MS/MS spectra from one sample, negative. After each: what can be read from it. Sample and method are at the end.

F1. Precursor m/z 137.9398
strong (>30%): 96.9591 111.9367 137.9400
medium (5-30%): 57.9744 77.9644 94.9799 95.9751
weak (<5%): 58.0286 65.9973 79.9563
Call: Likely inorganic or metal-containing ion. Confidence 0.80. RT = 12.6 min Energy setting: 30.

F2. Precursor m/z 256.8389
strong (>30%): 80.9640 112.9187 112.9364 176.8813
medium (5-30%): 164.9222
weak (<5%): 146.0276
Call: Likely inorganic or metal-containing ion. Confidence 0.80. RT = 12.5 min Energy setting: 30.

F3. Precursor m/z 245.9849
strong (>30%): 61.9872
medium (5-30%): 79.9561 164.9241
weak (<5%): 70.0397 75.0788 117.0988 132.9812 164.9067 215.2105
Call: Likely inorganic or metal-containing ion. A better scan would help confirm this. Confidence 0.78. RT = 12.6 min Energy setting: 30.

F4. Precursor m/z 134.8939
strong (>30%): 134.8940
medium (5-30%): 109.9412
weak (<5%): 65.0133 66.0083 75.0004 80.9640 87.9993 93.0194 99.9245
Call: Likely inorganic or metal-containing ion. Confidence 0.80. RT = 12.6 min Energy setting: 30.

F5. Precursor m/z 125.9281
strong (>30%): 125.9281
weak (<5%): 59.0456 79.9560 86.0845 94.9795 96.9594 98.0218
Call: Likely inorganic or metal-containing ion. A better scan would help confirm this. Confidence 0.78. RT = 12.4 min Energy setting: 30.

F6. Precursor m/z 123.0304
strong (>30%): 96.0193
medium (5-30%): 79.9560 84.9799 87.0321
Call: Best ion formula, uncertain: C3H7O5-. Some main peaks are unassigned, so the spectrum may be mixed. RT = 12.6 min Energy setting: 30.

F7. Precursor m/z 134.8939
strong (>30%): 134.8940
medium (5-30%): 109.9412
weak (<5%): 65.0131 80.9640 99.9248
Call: Likely inorganic or metal-containing ion. Confidence 0.80. RT = 12.5 min Energy setting: 30.

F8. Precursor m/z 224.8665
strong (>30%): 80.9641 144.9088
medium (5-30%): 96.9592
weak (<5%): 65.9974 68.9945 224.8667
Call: Likely inorganic or metal-containing ion. Confidence 0.80. RT = 12.6 min Energy setting: 30.

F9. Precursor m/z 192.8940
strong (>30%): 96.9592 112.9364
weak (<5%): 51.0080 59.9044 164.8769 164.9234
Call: Likely inorganic or metal-containing ion. Confidence 0.80. RT = 12.6 min Energy setting: 30.

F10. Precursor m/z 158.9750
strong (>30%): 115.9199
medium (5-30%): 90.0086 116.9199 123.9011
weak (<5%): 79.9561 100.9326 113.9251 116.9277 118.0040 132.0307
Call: Likely inorganic or metal-containing ion. Confidence 0.80. RT = 12.5 min Energy setting: 30.

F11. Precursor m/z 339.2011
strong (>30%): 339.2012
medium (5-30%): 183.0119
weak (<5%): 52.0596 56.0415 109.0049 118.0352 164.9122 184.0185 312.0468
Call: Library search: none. Ranked ion formulas (unconfirmed): C19H31O3S- 0.41. RT = 12.4 min Energy setting: 30.

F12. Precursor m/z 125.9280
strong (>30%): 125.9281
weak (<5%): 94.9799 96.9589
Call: Likely inorganic or metal-containing ion. A better scan would help confirm this. Confidence 0.76. RT = 12.6 min Energy setting: 30.

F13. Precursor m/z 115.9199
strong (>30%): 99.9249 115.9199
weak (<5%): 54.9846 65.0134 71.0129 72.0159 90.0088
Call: Likely inorganic or metal-containing ion. Confidence 0.80. RT = 12.4 min Energy setting: 30.

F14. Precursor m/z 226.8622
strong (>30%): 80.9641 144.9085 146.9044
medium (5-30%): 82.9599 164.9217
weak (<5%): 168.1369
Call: Likely inorganic or metal-containing ion. Confidence 0.80. RT = 12.5 min Energy setting: 30.

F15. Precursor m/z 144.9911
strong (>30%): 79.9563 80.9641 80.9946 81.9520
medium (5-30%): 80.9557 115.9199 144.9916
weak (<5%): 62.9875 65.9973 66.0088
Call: Likely inorganic or metal-containing ion. Confidence 0.80. RT = 12.5 min Energy setting: 30.

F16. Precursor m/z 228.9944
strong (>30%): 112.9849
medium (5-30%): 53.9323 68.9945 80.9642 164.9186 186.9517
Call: Likely inorganic or metal-containing ion. Confidence 0.80. RT = 12.5 min Energy setting: 30.

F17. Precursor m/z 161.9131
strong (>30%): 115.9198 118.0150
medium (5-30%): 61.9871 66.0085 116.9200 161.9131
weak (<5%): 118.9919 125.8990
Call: Likely inorganic or metal-containing ion. Confidence 0.80. RT = 12.5 min Energy setting: 30.

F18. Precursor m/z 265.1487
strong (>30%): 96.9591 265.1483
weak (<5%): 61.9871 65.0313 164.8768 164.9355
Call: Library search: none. Ranked ion formulas (unconfirmed): C12H25O4S- 0.73. If right, neutral C12H26O4S, [M-H]-. RT = 12.6 min Energy setting: 30.

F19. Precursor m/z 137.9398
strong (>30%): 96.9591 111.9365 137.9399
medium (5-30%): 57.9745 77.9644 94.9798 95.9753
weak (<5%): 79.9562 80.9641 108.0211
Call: Likely inorganic or metal-containing ion. Confidence 0.80. The spectrum may be mixed. RT = 12.5 min Energy setting: 30.

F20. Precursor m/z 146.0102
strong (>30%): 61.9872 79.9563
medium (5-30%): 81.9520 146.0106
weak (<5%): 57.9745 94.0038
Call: Likely inorganic or metal-containing ion. Confidence 0.80. RT = 12.6 min Energy setting: 30.

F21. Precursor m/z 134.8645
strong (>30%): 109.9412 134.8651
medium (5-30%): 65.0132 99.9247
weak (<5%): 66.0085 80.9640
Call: Likely inorganic or metal-containing ion. Confidence 0.80. The spectrum may be mixed. RT = 12.6 min Energy setting: 30.

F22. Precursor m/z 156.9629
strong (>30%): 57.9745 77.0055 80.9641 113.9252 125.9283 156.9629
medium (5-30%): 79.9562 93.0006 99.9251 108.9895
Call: Likely inorganic or metal-containing ion. Confidence 0.80. RT = 12.5 min Energy setting: 30.

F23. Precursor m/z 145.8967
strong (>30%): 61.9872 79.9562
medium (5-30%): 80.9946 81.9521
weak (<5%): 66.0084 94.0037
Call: Likely inorganic or metal-containing ion. Confidence 0.80. The spectrum may be mixed. RT = 12.5 min Energy setting: 30.

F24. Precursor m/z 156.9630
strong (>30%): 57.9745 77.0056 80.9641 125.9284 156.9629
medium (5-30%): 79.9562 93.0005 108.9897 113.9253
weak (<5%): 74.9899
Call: Likely inorganic or metal-containing ion. Confidence 0.80. RT = 12.6 min Energy setting: 30.

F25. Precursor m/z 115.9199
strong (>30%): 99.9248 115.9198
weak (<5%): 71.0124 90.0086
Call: Likely inorganic or metal-containing ion. Confidence 0.80. RT = 12.6 min Energy setting: 30.

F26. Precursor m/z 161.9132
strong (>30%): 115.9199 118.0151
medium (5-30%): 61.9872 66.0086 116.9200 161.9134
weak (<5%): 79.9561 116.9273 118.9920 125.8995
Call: Likely inorganic or metal-containing ion. Confidence 0.80. RT = 12.6 min Energy setting: 30.

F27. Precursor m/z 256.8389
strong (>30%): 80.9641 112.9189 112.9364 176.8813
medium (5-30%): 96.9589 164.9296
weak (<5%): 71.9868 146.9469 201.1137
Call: Likely inorganic or metal-containing ion. Confidence 0.80. RT = 12.6 min Energy setting: 30.

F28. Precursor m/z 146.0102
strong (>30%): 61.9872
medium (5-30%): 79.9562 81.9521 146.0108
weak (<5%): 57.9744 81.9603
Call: Likely inorganic or metal-containing ion. Confidence 0.80. RT = 12.5 min Energy setting: 30.

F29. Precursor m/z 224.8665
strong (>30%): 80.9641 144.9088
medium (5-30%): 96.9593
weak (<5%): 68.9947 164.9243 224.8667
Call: Likely inorganic or metal-containing ion. Confidence 0.80. RT = 12.5 min Energy setting: 30.

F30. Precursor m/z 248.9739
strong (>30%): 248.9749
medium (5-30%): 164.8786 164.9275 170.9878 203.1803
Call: Likely inorganic or metal-containing ion. A better scan would help confirm this. Confidence 0.78. RT = 12.5 min Energy setting: 30.

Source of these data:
Species: Homo sapiens
MS platform: Thermo Q Exactive Orbitrap
Run details: method: negative mode, reversed phase; treatment: normoxia (control); time: 24 h; material: cultured cells; strain: T24 bladder cancer cell line; chromatography: Reversed phase; Acquity UPLC HSS T3 (150 x 2.1mm,1.8um)
Title: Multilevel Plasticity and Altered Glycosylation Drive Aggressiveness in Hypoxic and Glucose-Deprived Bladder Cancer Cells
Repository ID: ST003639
